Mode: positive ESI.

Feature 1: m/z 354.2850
big peaks, over 30%:
103.075 [C5H11O2+], 290.897, 308.906
mid-size peaks, 10 to 30%:
59.050 [C3H7O+]
small peaks, up to 10%:
87.044 [C4H7O2+], 90.977, 163.133, 101.096, 119.071, 330.887, 57.070, 272.884
Result: Likely formula C17H36O6 ([M+NH4]+, ion C17H40NO6+). Class: Organooxygen compounds. Retention 5.6 min.
Possible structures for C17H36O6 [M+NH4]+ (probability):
- CCCCCCOCCOCCOCCOCCOCCOC 0.15
- other 0.85

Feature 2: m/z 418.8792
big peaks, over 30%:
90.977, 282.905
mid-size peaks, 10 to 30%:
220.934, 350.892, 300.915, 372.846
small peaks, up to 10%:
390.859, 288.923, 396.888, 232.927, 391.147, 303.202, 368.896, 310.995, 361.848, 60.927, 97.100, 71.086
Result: Likely inorganic or metal-containing ion. Retention 5.6 min.

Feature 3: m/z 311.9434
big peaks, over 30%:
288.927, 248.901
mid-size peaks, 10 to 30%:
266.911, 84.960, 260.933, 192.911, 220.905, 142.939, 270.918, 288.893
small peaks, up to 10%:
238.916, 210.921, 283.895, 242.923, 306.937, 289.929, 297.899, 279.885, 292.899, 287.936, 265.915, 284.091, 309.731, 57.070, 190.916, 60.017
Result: Likely inorganic or metal-containing ion. Retention 5.7 min.

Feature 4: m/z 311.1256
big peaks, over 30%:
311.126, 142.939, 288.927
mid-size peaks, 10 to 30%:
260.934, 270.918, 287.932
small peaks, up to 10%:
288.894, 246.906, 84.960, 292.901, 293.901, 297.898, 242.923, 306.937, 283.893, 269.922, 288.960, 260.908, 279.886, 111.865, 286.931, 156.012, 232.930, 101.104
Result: Tentative composition C19H19O4+. Possibly formed in the source. Much of the strong signal is not assigned to this ion. Retention 5.7 min.

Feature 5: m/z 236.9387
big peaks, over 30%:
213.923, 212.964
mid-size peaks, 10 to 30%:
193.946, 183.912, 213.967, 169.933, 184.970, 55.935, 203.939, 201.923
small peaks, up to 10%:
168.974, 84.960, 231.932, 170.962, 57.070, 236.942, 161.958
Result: Likely inorganic or metal-containing ion. Retention 5.7 min.

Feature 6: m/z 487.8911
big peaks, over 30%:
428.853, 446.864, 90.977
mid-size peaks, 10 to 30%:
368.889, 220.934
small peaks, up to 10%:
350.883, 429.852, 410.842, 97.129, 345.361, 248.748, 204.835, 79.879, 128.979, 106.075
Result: Likely inorganic or metal-containing ion. Retention 5.7 min.

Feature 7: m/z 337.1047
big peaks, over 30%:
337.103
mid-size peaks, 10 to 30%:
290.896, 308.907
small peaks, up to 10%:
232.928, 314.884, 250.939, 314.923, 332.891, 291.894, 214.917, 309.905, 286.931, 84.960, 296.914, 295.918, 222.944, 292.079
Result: Composition C18H18NaO5+; not identified further. This ion alone may not settle the call. Retention 5.7 min.

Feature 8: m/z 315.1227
big peaks, over 30%:
149.060 [C9H9O2+]
mid-size peaks, 10 to 30%:
232.929, 105.034 [C7H5O+], 268.097, 250.939
small peaks, up to 10%:
269.101, 286.107, 150.063, 214.919, 204.934, 287.110, 84.960, 291.897, 292.894
Result: [M+H]+ of C18H18O5; best candidate, uncertain: Diethylene glycol dibenzoate, O=C(OCCOCCOC(=O)c1ccccc1)c1ccccc1. This scan alone may not settle the call. Retention 5.7 min.
Possible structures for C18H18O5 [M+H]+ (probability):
- Diethylene glycol dibenzoate, O=C(OCCOCCOC(=O)c1ccccc1)c1ccccc1 0.61
- other 0.39

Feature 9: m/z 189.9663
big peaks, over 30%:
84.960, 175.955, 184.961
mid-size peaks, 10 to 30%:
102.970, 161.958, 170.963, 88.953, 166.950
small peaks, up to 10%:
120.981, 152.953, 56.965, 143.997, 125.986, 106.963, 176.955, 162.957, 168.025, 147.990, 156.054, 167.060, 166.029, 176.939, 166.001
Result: Likely inorganic or metal-containing ion. Retention 5.7 min.

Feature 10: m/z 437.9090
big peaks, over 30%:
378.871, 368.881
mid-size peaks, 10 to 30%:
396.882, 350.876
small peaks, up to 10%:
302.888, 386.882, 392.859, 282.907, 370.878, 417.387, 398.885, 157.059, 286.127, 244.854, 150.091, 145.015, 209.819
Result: Likely inorganic or metal-containing ion. Retention 5.8 min.

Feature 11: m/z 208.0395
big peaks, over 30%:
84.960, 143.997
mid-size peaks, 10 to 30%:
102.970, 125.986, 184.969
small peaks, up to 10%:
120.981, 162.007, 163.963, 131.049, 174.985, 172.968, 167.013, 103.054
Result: Reads as calcium adduct ion (CaC7H10N3O2+). Retention 5.8 min.

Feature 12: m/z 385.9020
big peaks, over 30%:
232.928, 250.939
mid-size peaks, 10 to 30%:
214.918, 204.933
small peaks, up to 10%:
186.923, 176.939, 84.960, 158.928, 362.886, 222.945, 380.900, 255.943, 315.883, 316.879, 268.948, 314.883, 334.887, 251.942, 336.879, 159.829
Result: Likely inorganic or metal-containing ion. Retention 5.8 min.

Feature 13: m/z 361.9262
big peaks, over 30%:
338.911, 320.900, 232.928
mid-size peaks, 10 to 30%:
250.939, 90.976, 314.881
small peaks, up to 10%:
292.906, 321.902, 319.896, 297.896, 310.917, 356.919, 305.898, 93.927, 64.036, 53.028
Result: Likely inorganic or metal-containing ion. Retention 5.8 min.

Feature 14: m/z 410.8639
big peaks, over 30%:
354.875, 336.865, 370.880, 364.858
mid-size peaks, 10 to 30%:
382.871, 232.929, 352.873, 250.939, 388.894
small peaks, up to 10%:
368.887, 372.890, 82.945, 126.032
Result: Likely inorganic or metal-containing ion. Retention 5.8 min.

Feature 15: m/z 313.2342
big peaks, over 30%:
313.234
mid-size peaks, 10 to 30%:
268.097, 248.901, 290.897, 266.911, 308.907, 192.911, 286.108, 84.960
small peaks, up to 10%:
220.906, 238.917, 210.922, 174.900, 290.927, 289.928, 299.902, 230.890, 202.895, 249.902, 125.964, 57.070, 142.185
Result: Tentative composition C16H34NaO4+. This ion alone may not settle the call. Much of the strong signal is not assigned to this ion. Retention 5.9 min.

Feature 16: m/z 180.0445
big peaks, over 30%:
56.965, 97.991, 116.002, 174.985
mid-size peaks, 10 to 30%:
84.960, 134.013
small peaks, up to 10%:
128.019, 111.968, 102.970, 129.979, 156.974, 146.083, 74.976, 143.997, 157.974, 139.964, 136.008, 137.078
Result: Reads as calcium adduct ion (CaC6H10N3O+). Retention 5.9 min.

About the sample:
Mass spectrometer: Q Exactive
Study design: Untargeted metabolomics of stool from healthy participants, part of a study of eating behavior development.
Method: C18 RP-UHPLC, Q Exactive, positive mode
Run type: standard
Data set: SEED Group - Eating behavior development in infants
